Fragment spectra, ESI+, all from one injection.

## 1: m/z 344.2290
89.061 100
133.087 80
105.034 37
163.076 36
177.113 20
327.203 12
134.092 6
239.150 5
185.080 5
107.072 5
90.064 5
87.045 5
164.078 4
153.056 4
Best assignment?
Likely heptaethylene glycol, OCCOCCOCCOCCOCCOCCOCCO (C14H30O8, [M+NH4]+). (p = 0.87). Retention 2.6 min.
Chance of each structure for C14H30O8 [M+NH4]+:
heptaethylene glycol, OCCOCCOCCOCCOCCOCCOCCO: 87%
other: 13%
Annotated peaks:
87.045: C4H7O2+
89.061: C4H9O2+
105.034: C7H5O+
107.072: C4H11O3+
133.087: C6H13O3+
163.076: C10H11O2+
177.113: C8H17O4+
185.080: C9H13O4+
239.150: C10H23O6+
327.203: C14H31O8+ (NH3 lost)

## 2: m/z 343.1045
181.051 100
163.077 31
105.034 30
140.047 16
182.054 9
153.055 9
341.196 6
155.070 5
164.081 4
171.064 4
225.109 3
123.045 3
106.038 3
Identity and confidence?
[M+H-H2O]+ of C15H20O10; a weak lead is COc1cc(C(=O)OCC2OC(O)C(O)C(O)C2O)cc(OC)c1O or something close to it. (p = 0.51). Retention 3.3 min.
Chance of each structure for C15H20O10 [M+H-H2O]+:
COc1cc(C(=O)OCC2OC(O)C(O)C(O)C2O)cc(OC)c1O: 30%
Benzoic acid + 1O, 2MeO, O-Hex, COc1cc(C(=O)OC2OC(CO)C(O)C(O)C2O)cc(OC)c1O: 8%
COc1cc(C(=O)OC2C(O)OC(CO)C(O)C2O)cc(OC)c1O: 5%
COc1cc(C(=O)OC2C(O)C(O)OC(CO)C2O)cc(OC)c1O (in silico): 4%
other: 53%
Annotated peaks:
105.034: C7H5O+
153.055: C8H9O3+
155.070: C8H11O3+
163.077: C10H11O2+
181.051: C9H9O4+

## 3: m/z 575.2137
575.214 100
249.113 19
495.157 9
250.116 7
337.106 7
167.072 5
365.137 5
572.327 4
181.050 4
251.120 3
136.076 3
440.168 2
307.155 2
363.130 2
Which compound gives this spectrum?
Likely Lyoniside, COc1cc(C2c3c(cc(OC)c(O)c3OC)CC(CO)C2COC2OCC(O)C(O)C2O)cc(OC)c1O or a close isomer (C27H36O12, [M+Na]+). (p = 0.77). Retention 3.3 min.
Chance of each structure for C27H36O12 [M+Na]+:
Lyoniside, COc1cc(C2c3c(cc(OC)c(O)c3OC)CC(CO)C2COC2OCC(O)C(O)C2O)cc(OC)c1O: 25%
COc1cc(C2c3c(cc(OC)c(OC4OCC(O)C(O)C4O)c3OC)CC(CO)C2CO)cc(OC)c1O: 5%
other: 70%
Annotated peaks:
167.072: C9H11O3+
181.050: C9H9O4+
337.106: C18H18NaO5+
365.137: C20H22NaO5+
495.157: C23H27O12+ (C4H9Na lost)
575.214: precursor

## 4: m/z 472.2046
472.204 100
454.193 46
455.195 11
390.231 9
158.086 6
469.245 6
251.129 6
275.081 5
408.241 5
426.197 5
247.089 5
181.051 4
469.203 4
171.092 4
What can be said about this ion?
Formula candidates: C22H36NO6P2+ (score 0.13, explains 75%). Neutral losses: H2O to 454.193, CH2O2 to 426.197. Retention 3.2 min.

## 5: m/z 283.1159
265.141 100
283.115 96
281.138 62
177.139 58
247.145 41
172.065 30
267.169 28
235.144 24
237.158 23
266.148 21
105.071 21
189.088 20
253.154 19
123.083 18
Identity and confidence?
The ion is C12H20NaO6+. This ion alone may not settle the call. Much of the strong signal is not assigned to this ion. Retention 2.8 min.

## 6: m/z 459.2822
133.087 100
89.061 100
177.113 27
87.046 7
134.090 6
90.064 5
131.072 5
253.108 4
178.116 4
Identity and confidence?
Likely decaethylene glycol, OCCOCCOCCOCCOCCOCCOCCOCCOCCOCCO (C20H42O11, [M+H]+). Likely class: Organooxygen compounds. (p = 0.89). Retention 3.1 min.
Chance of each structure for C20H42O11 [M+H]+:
decaethylene glycol, OCCOCCOCCOCCOCCOCCOCCOCCOCCOCCO: 89%
other: 11%
Annotated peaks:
87.046: C4H7O2+
89.061: C4H9O2+
131.072: C6H11O3+
133.087: C6H13O3+
177.113: C8H17O4+

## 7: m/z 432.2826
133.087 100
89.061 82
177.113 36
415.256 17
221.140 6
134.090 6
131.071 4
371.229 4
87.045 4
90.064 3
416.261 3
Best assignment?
Likely Nonaethylene glycol, OCCOCCOCCOCCOCCOCCOCCOCCOCCO (C18H38O10, [M+NH4]+). Likely class: Organooxygen compounds. (p = 0.88). Retention 3.0 min.
Chance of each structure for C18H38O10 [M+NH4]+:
Nonaethylene glycol, OCCOCCOCCOCCOCCOCCOCCOCCOCCO: 88%
other: 12%
Annotated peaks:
89.061: C4H9O2+
133.087: C6H13O3+
177.113: C8H17O4+
221.140: C10H21O5+
415.256: C18H39O10+ (NH3 lost)

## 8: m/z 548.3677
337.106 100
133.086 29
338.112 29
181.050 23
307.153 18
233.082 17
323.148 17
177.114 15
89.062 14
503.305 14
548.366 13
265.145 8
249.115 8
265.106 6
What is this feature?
The ion is C24H54NO12+. This scan alone may not settle the call. Much of the strong signal is not assigned to this ion. Retention 3.2 min.

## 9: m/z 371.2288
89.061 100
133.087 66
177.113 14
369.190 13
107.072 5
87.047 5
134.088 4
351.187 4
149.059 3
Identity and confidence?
Likely Octaethylene glycol, OCCOCCOCCOCCOCCOCCOCCOCCO (C16H34O9, [M+H]+). Likely class: Organooxygen compounds. (p = 0.90). Retention 2.8 min.
Chance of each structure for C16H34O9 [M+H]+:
Octaethylene glycol, OCCOCCOCCOCCOCCOCCOCCOCCO: 90%
other: 10%
Annotated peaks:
89.061: C4H9O2+
107.072: C4H11O3+
133.087: C6H13O3+
177.113: C8H17O4+

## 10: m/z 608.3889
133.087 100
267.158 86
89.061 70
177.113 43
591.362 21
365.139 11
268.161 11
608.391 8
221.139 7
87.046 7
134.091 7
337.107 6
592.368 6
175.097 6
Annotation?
Likely HO-PEG13-OH, OCCOCCOCCOCCOCCOCCOCCOCCOCCOCCOCCOCCOCCO (C26H54O14, [M+NH4]+). Likely class: Organooxygen compounds. (p = 0.72). Retention 3.4 min.
Chance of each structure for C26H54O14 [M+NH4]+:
HO-PEG13-OH, OCCOCCOCCOCCOCCOCCOCCOCCOCCOCCOCCOCCOCCO: 72%
other: 28%
Annotated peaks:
87.046: C4H7O2+
89.061: C4H9O2+
133.087: C6H13O3+
175.097: C8H15O4+
177.113: C8H17O4+
221.139: C10H21O5+
267.158: C15H23O4+
591.362: C26H55O14+ (NH3 lost)
608.391: precursor

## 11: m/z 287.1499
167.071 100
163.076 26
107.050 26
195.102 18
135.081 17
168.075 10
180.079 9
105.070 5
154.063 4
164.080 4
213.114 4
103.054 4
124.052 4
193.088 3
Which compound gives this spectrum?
Tentatively COc1cc(CCCO)cc(OC)c1OC(CO)CO (C14H22O6, [M+H]+). Likely class: Benzene and substituted derivatives. (p = 0.65). Retention 2.8 min.
Chance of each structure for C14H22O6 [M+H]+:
COc1cc(CCCO)cc(OC)c1OC(CO)CO: 65%
other: 35%
Annotated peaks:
105.070: C8H9+
107.050: C7H7O+
135.081: C9H11O+
167.071: C9H11O3+
195.102: C11H15O3+ (C3H8O3 lost)

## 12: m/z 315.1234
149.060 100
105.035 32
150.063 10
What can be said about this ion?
Tentatively Diethylene glycol dibenzoate, O=C(OCCOCCOC(=O)c1ccccc1)c1ccccc1 (C18H18O5, [M+H]+). (p = 0.56). Retention 2.8 min.
Chance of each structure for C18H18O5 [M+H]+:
Diethylene glycol dibenzoate, O=C(OCCOCCOC(=O)c1ccccc1)c1ccccc1: 56%
other: 44%
Annotated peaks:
105.035: C7H5O+
149.060: C9H9O2+

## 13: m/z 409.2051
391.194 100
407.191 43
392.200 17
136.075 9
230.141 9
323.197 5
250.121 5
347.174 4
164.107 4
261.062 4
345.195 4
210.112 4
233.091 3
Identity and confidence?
Neutral losses: H2O to 391.194. Retention 2.7 min.

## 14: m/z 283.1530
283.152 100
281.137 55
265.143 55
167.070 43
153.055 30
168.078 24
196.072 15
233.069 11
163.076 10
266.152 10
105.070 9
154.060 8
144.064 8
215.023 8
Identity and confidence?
Ion formula probably C15H23O5+. (p = 0.54). Retention 2.8 min.
Annotated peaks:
105.070: C8H9+
153.055: C8H9O3+
163.076: C10H11O2+
167.070: C9H11O3+
265.143: C15H21O4+ (H2O lost)
283.152: precursor

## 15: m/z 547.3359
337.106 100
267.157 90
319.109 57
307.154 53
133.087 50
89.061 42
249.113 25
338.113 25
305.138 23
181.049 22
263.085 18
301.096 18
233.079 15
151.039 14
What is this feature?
The ion is C24H51O13+. This scan alone may not settle the call. Retention 3.3 min.

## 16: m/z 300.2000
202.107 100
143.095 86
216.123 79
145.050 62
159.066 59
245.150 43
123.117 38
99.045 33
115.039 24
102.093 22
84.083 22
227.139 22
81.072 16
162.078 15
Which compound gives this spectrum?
Ion formula probably C12H30NO7+. The call may need more than this one scan. (p = 0.66). Retention 2.9 min.
Annotated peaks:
81.072: C6H9+
99.045: C5H7O2+
115.039: C5H7O3+
123.117: C9H15+
145.050: C6H9O4+
159.066: C7H11O4+
162.078: C6H12NO4+
202.107: C9H16NO4+ (C3H14O3 lost)
216.123: C10H18NO4+ (C2H12O3 lost)

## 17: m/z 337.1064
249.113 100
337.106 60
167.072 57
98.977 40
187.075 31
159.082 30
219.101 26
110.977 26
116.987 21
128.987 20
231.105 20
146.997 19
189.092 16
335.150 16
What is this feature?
Reads as calcium adduct ion (CaC11H23NO8+). (p = 0.63). Retention 3.3 min.

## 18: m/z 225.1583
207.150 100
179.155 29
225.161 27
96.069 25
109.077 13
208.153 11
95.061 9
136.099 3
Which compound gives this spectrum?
Tentatively 8-(1-methylimidazol-2-yl)octanoic acid, Cn1ccnc1CCCCCCCC(=O)O (C12H20N2O2, [M+H]+). (p = 0.50). Retention 2.8 min.
Chance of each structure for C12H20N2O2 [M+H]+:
8-(1-methylimidazol-2-yl)octanoic acid, Cn1ccnc1CCCCCCCC(=O)O: 50%
other: 50%
Annotated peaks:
95.061: C5H7N2+
109.077: C6H9N2+
179.155: C11H19N2+ (CH2O2 lost)
207.150: C12H19N2O+ (H2O lost)
225.161: precursor

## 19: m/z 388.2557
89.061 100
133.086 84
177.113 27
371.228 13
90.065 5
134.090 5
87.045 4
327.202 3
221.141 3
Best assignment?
Likely Octaethylene glycol, OCCOCCOCCOCCOCCOCCOCCOCCO (C16H34O9, [M+NH4]+). Likely class: Organooxygen compounds. (p = 0.89). Retention 2.8 min.
Chance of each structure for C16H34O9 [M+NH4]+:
Octaethylene glycol, OCCOCCOCCOCCOCCOCCOCCOCCO: 89%
other: 11%
Annotated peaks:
89.061: C4H9O2+
133.086: C6H13O3+
177.113: C8H17O4+
371.228: C16H35O9+ (NH3 lost)

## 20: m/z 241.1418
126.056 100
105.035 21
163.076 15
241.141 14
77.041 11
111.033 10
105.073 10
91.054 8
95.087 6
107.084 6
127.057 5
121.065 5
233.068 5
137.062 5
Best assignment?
Ion formula probably C13H21O4+. The call may need more than this one scan. Much of the strong signal is not assigned to this ion. Retention 2.7 min.

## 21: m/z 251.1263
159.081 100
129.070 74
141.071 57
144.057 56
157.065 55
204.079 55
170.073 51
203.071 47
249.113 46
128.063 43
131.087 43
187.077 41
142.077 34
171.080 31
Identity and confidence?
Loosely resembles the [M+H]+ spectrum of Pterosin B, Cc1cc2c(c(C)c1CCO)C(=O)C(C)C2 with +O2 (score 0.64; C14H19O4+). Formula candidates: C14H19O4+ (score 0.34, explains 100%). Retention 3.2 min.

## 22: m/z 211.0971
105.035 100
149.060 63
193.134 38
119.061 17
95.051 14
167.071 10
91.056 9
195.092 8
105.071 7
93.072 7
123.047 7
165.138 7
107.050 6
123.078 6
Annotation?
Likely formula C11H14O4 ([M+H]+, ion C11H15O4+). (p = 0.89). Retention 2.9 min.
Chance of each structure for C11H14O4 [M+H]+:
2-(2-Hydroxyethoxy)ethyl benzoate, O=C(OCCOCCO)c1ccccc1: 39%
2-(methoxymethoxy)ethyl benzoate, COCOCCOC(=O)c1ccccc1: 26%
2,3-dihydroxybutyl benzoate, CC(O)C(O)COC(=O)c1ccccc1: 5%
other: 30%
Annotated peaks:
91.056: C7H7+
95.051: C6H7O+
105.035: C7H5O+
105.071: C8H9+
107.050: C7H7O+
149.060: C9H9O2+ (C2H6O2 lost)
167.071: C9H11O3+ (C2H4O lost)

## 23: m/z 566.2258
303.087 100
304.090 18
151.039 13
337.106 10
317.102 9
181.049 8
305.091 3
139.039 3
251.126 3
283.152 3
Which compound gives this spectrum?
Ion formula probably C27H36NO12+. (p = 0.68). Retention 2.8 min.
Annotated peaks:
151.039: C8H7O3+
181.049: C9H9O4+
303.087: C16H15O6+
317.102: C17H17O6+

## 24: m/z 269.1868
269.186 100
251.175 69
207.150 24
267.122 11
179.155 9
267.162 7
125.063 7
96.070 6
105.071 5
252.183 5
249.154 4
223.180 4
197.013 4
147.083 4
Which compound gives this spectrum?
The ion is C14H25N2O3+. This scan alone may not settle the call. (p = 0.94). Retention 2.7 min.
Annotated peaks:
105.071: C8H9+
179.155: C11H19N2+ (C3H6O3 lost)
207.150: C12H19N2O+ (C2H6O2 lost)
223.180: C13H23N2O+ (CH2O2 lost)
251.175: C14H23N2O2+ (H2O lost)
269.186: precursor

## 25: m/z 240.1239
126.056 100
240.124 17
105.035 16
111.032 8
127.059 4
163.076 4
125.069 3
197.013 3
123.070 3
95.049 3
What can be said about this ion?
Ion formula probably C12H18NO4+. (p = 0.62). Retention 2.7 min.
Annotated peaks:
105.035: C7H5O+
126.056: C6H8NO2+
240.124: precursor

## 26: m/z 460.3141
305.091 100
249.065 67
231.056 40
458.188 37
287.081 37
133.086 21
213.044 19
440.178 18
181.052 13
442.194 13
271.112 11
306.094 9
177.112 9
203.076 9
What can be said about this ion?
Ion formula probably C20H46NO10+. This scan alone may not settle the call. Much of the strong signal is not assigned to this ion. Retention 3.0 min.

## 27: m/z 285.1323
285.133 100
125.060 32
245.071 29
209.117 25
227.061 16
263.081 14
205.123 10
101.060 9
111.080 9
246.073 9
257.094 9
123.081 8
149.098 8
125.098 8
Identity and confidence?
Probably MG 9:1;O2, C12H22O6, as [M+Na]+. This ion alone may not settle the call. (p = 0.73). Retention 3.4 min.
Annotated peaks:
101.060: C5H9O2+
123.081: C8H11O+
125.060: C7H9O2+
125.098: C8H13O+
149.098: C10H13O+
205.123: C11H18NaO2+ (CH4O4 lost)
285.133: precursor

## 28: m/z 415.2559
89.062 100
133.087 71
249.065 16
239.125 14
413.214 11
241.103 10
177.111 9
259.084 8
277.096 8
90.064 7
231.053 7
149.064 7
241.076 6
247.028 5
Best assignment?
Likely Nonaethylene glycol, OCCOCCOCCOCCOCCOCCOCCOCCOCCO (C18H38O10, [M+H]+). Likely class: Organooxygen compounds. (p = 0.79). Retention 3.0 min.
Chance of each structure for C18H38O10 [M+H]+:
Nonaethylene glycol, OCCOCCOCCOCCOCCOCCOCCOCCOCCO: 79%
other: 21%
Annotated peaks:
89.062: C4H9O2+
133.087: C6H13O3+
177.111: C8H17O4+

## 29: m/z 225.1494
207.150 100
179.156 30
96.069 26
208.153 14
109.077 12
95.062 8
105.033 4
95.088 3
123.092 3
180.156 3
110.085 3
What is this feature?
Ion formula probably C13H21O3+. This ion alone may not settle the call. Much of the strong signal is not assigned to this ion. Retention 2.7 min.

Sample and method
Sample origin: Homo sapiens
Mass spectrometer: maXis
Preparation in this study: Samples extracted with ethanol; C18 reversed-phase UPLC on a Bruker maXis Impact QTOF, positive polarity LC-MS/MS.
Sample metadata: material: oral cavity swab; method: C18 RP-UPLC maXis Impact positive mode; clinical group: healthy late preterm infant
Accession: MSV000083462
